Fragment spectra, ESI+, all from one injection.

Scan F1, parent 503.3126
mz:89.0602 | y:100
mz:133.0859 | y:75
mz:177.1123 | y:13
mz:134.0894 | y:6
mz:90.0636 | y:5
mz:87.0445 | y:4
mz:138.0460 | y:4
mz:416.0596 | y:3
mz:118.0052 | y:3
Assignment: Small ions: 133.0859 C6H13O3+, 89.0602 C4H9O2+. Ranked ion formulas (unconfirmed): C26H44N2NaO6+ 0.21; C21H48N2O9P+ 0.17. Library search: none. It comes off at 1.7 min.

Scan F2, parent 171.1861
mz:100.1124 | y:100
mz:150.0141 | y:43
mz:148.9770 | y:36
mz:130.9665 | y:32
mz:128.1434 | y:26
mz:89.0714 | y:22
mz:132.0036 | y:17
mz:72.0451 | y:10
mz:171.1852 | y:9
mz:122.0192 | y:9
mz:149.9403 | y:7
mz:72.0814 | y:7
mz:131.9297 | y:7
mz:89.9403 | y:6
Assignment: Small ions: 128.1434 C8H18N+, 100.1124 C6H14N+, 72.0814 C4H10N+. Formula: undetermined. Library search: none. It comes off at 1.7 min.

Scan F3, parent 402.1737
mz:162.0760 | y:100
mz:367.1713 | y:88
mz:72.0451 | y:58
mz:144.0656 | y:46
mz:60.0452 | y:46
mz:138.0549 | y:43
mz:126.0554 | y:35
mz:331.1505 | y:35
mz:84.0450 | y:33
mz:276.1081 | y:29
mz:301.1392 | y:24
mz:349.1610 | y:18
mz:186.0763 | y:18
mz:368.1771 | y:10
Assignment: Small ions: 144.0656 C6H10NO3+, 138.0549 C7H8NO2+, 126.0554 C6H8NO2+, 84.0450 C4H6NO+. Formula: undetermined. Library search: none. It comes off at 2.7 min.

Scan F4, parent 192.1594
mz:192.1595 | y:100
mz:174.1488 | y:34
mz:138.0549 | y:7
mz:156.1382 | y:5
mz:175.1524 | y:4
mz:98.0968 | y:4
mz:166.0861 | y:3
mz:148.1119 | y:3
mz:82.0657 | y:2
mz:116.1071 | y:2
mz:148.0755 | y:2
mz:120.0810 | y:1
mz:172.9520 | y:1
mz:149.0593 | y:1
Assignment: Ion C9H22NO3+, likely [M+H]+ of C9H21NO3; structure open. It comes off at 2.7 min.
Peak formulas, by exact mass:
82.0657 C5H8N+
98.0968 C6H12N+ (C3H10O3 lost)
116.1071 C6H14NO+ (C3H8O2 lost)
156.1382 C9H18NO+ (2 H2O lost)
174.1488 C9H20NO2+ (H2O lost)
192.1595 C9H22NO3+ (precursor)
Possible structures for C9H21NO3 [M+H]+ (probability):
Triisopropanolamine, CC(O)CN(CC(C)O)CC(C)O 24%
something else 76%

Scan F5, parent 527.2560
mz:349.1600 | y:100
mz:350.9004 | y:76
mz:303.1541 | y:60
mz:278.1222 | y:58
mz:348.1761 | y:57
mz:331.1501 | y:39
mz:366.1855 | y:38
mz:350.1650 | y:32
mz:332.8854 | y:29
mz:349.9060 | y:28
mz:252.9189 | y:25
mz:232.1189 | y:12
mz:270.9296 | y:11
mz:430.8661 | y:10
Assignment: Formula: undetermined. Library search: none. It comes off at 3.0 min.

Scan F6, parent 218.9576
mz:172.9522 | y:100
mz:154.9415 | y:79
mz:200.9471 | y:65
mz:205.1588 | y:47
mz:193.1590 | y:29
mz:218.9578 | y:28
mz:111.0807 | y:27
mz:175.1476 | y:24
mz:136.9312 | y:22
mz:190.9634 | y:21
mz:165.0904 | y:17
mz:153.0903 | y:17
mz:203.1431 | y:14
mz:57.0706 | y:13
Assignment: Neutral losses: H2O to 200.9471, CH2O2 to 172.9522, CH2O2 + H2O to 154.9415. Formula: undetermined. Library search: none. It comes off at 3.7 min.

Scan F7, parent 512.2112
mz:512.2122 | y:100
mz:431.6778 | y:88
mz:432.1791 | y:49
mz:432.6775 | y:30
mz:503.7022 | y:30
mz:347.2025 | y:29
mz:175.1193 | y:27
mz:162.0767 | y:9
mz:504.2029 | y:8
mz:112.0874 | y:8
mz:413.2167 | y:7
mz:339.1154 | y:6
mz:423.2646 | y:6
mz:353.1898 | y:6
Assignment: Small ions: 162.0767 C6H12NO4+, 112.0874 C5H10N3+. Formula: undetermined. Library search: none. It comes off at 4.5 min.

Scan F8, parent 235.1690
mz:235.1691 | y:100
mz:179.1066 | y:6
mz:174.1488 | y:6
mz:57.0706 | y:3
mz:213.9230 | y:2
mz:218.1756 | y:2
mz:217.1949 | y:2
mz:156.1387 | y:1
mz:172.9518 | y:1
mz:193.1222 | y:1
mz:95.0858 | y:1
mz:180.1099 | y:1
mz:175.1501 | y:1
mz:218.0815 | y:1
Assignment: Small ions: 95.0858 C7H11+. Formula: undetermined. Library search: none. It comes off at 4.7 min.

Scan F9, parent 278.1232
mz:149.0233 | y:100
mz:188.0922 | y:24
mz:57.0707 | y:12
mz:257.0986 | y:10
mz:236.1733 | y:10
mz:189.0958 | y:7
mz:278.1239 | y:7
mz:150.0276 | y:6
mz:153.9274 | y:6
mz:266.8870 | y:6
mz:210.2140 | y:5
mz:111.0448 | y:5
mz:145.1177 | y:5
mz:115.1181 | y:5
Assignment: Small ions: 111.0448 C6H7O2+. Formula: undetermined. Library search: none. It comes off at 6.2 min.

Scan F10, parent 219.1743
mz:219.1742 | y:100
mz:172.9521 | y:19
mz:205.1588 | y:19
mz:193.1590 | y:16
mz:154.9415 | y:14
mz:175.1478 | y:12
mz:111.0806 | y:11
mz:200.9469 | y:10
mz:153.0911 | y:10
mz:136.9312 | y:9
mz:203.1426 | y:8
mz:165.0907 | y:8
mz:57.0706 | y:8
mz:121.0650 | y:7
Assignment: Ion formula C15H23O+; adduct and structure open. It comes off at 6.5 min.
Peak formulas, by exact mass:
57.0706 C4H9+
111.0806 C7H11O+
121.0650 C8H9O+ (C7H14 lost)
175.1478 C13H19+ (C2H4O lost)
193.1590 C13H21O+ (C2H2 lost)
203.1426 C14H19O+ (CH4 lost)
205.1588 C14H21O+ (CH2 lost)
219.1742 C15H23O+ (precursor)

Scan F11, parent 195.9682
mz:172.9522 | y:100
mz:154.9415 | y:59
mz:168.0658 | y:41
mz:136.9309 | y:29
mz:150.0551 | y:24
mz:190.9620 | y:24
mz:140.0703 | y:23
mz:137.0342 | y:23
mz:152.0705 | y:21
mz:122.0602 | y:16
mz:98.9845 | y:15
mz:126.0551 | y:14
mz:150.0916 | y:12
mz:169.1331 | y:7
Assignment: Formula: undetermined. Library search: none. It comes off at 6.7 min.

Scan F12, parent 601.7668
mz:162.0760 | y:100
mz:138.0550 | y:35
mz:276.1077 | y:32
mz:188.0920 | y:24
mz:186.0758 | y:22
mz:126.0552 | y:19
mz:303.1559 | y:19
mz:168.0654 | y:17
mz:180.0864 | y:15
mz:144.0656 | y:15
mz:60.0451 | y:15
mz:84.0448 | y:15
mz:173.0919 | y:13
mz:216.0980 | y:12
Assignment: Small ions: 144.0656 C6H10NO3+, 138.0550 C7H8NO2+, 126.0552 C6H8NO2+, 84.0448 C4H6NO+. Formula: undetermined. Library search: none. It comes off at 8.3 min.

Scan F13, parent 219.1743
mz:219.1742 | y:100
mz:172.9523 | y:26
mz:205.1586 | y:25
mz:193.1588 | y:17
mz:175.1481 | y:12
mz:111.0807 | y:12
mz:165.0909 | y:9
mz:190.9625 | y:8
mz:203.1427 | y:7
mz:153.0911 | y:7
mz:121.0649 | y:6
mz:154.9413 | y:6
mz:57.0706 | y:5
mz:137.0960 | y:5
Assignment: Ion formula C15H23O+; adduct and structure open. It comes off at 8.8 min.
Peak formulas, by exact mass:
57.0706 C4H9+
111.0807 C7H11O+
121.0649 C8H9O+ (C7H14 lost)
137.0960 C9H13O+ (C6H10 lost)
175.1481 C13H19+ (C2H4O lost)
193.1588 C13H21O+ (C2H2 lost)
203.1427 C14H19O+ (CH4 lost)
205.1586 C14H21O+ (CH2 lost)
219.1742 C15H23O+ (precursor)

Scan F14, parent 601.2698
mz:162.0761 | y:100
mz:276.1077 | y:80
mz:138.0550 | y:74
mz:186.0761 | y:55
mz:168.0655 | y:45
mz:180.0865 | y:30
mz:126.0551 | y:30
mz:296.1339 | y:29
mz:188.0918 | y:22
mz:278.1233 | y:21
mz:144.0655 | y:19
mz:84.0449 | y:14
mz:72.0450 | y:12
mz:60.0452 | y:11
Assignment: Small ions: 168.0655 C8H10NO3+, 144.0655 C6H10NO3+, 138.0550 C7H8NO2+, 126.0551 C6H8NO2+, 84.0449 C4H6NO+, 72.0450 C3H6NO+. Ranked ion formulas (unconfirmed): C33H37N4O7+ 0.09. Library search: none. It comes off at 8.9 min.

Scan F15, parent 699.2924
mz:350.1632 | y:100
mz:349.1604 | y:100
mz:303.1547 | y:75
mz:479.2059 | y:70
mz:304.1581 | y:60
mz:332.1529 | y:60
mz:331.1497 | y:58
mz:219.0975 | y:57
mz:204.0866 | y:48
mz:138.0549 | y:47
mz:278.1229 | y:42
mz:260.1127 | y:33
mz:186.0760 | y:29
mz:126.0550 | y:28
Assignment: Small ions: 138.0549 C7H8NO2+, 126.0550 C6H8NO2+. Formula: undetermined. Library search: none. It comes off at 9.0 min.

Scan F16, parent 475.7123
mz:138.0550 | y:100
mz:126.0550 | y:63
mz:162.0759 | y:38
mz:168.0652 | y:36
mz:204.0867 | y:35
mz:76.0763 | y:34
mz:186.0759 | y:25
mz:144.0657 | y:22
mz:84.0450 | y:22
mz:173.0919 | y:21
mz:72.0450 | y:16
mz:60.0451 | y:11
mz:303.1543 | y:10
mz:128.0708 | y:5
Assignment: Small ions: 144.0657 C6H10NO3+, 138.0550 C7H8NO2+, 128.0708 C6H10NO2+, 126.0550 C6H8NO2+, 84.0450 C4H6NO+, 76.0763 C3H10NO+, 72.0450 C3H6NO+. Formula: undetermined. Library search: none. It comes off at 9.1 min.

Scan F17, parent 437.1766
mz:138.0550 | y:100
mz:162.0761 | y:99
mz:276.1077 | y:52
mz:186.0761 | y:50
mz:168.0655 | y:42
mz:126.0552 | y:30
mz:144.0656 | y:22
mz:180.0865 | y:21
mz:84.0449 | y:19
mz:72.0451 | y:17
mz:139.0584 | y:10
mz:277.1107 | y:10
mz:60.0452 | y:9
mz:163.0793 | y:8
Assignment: Small ions: 168.0655 C8H10NO3+, 144.0656 C6H10NO3+, 138.0550 C7H8NO2+, 126.0552 C6H8NO2+, 84.0449 C4H6NO+. Formula: undetermined. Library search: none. It comes off at 10.2 min.

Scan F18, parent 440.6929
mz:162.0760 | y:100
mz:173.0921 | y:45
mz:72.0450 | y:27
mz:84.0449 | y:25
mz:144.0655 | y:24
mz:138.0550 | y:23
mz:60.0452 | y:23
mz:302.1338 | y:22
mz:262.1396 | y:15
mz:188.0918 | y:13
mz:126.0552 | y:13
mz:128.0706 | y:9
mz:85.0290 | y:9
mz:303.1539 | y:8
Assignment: Small ions: 173.0921 C7H13N2O3+, 144.0655 C6H10NO3+, 138.0550 C7H8NO2+, 128.0706 C6H10NO2+, 126.0552 C6H8NO2+, 85.0290 C4H5O2+, 84.0449 C4H6NO+, 72.0450 C3H6NO+. Formula: undetermined. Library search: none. It comes off at 11.0 min.

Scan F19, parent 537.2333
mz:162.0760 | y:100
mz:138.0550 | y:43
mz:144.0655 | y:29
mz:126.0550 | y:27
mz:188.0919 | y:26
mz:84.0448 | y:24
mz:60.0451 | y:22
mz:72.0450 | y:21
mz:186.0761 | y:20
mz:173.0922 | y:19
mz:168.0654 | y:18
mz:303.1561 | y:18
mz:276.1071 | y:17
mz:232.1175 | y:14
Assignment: Small ions: 173.0922 C7H13N2O3+, 144.0655 C6H10NO3+, 138.0550 C7H8NO2+, 126.0550 C6H8NO2+, 84.0448 C4H6NO+, 72.0450 C3H6NO+. Formula: undetermined. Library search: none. It comes off at 11.0 min.

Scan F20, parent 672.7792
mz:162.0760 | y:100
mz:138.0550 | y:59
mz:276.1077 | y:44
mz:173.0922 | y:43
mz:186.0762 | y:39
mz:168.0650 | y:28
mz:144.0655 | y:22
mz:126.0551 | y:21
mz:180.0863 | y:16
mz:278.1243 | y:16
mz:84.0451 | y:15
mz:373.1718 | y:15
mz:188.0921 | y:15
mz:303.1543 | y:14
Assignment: Small ions: 173.0922 C7H13N2O3+, 144.0655 C6H10NO3+, 138.0550 C7H8NO2+, 126.0551 C6H8NO2+. Formula: undetermined. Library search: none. It comes off at 11.2 min.

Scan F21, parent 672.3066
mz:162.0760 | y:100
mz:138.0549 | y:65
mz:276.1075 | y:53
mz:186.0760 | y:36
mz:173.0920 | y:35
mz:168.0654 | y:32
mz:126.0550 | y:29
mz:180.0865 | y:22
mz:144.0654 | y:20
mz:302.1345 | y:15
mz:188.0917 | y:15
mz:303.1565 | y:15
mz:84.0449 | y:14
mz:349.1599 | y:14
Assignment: Small ions: 144.0654 C6H10NO3+, 138.0549 C7H8NO2+, 126.0550 C6H8NO2+, 84.0449 C4H6NO+. Formula: undetermined. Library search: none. It comes off at 11.2 min.

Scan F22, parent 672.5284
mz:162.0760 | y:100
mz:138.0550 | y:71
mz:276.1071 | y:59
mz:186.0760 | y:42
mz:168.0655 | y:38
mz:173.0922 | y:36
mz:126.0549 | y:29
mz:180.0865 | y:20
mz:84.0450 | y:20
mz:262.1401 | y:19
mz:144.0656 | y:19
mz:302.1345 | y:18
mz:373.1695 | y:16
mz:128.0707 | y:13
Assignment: Small ions: 173.0922 C7H13N2O3+, 168.0655 C8H10NO3+, 144.0656 C6H10NO3+, 138.0550 C7H8NO2+, 128.0707 C6H10NO2+, 126.0549 C6H8NO2+, 84.0450 C4H6NO+. Formula: undetermined. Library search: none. It comes off at 11.2 min.

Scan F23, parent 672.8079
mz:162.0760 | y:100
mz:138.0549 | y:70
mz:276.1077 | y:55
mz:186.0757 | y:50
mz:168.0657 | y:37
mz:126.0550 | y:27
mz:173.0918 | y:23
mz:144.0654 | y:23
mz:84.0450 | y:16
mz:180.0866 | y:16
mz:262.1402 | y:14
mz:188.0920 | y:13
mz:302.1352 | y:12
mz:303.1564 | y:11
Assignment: Small ions: 168.0657 C8H10NO3+, 144.0654 C6H10NO3+, 138.0549 C7H8NO2+, 126.0550 C6H8NO2+, 84.0450 C4H6NO+. Formula: undetermined. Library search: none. It comes off at 11.2 min.

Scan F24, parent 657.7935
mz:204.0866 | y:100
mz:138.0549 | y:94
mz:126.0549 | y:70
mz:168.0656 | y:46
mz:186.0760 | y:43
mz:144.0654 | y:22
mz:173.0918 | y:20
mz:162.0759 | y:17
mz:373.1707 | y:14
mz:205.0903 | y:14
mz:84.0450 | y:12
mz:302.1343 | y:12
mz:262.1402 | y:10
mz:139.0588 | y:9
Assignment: Small ions: 168.0656 C8H10NO3+, 138.0549 C7H8NO2+, 126.0549 C6H8NO2+, 84.0450 C4H6NO+. Formula: undetermined. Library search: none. It comes off at 11.9 min.

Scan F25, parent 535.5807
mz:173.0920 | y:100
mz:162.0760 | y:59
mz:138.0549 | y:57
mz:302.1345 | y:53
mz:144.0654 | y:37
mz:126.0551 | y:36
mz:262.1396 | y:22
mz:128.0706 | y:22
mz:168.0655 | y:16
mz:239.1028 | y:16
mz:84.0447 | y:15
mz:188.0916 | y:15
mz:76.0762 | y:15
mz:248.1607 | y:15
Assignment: Small ions: 173.0920 C7H13N2O3+, 168.0655 C8H10NO3+, 144.0654 C6H10NO3+, 138.0549 C7H8NO2+, 128.0706 C6H10NO2+, 126.0551 C6H8NO2+, 84.0447 C4H6NO+, 76.0762 C3H10NO+. Formula: undetermined. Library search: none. It comes off at 12.8 min.

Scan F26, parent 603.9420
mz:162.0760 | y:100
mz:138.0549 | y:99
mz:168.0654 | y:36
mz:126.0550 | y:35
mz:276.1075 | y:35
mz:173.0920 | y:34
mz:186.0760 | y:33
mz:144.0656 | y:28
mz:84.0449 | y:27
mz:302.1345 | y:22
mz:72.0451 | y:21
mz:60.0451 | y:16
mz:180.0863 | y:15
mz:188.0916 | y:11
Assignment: Small ions: 144.0656 C6H10NO3+, 138.0549 C7H8NO2+, 126.0550 C6H8NO2+, 84.0449 C4H6NO+, 72.0451 C3H6NO+. Formula: undetermined. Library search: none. It comes off at 13.3 min.

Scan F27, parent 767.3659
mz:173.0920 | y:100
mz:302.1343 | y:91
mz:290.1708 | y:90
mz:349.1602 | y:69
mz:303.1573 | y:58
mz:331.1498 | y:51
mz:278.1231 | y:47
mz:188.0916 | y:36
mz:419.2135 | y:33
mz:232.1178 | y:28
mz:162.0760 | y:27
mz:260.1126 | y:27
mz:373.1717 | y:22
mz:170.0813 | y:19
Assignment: Small ions: 173.0920 C7H13N2O3+, 170.0813 C8H12NO3+. Formula: undetermined. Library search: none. It comes off at 13.4 min.

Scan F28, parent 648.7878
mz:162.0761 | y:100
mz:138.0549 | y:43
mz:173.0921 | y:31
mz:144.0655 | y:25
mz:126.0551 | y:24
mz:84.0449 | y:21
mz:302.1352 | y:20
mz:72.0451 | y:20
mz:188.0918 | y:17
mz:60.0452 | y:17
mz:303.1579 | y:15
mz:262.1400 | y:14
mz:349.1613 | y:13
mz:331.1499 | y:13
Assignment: Small ions: 173.0921 C7H13N2O3+, 144.0655 C6H10NO3+, 138.0549 C7H8NO2+, 126.0551 C6H8NO2+, 84.0449 C4H6NO+. Formula: undetermined. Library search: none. It comes off at 15.0 min.

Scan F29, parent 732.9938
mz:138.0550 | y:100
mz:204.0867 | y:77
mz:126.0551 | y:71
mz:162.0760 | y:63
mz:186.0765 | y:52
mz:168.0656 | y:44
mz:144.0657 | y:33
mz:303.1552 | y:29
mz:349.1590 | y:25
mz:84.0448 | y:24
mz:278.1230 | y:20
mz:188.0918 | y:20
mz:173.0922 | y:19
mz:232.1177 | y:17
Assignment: Small ions: 173.0922 C7H13N2O3+, 168.0656 C8H10NO3+, 144.0657 C6H10NO3+, 138.0550 C7H8NO2+, 126.0551 C6H8NO2+, 84.0448 C4H6NO+. Formula: undetermined. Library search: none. It comes off at 15.2 min.

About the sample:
Species: Clostridium difficile
Instrument: UHPLC dionex 3000- qExactive Focus
Time: 6 h exponential growth
Medium: sporulation medium
Material: peptidoglycan muropeptides from vegetative cells
Strain: 630Δerm
Dataset: 2020 LCMS CdifficilePGs deacetylation
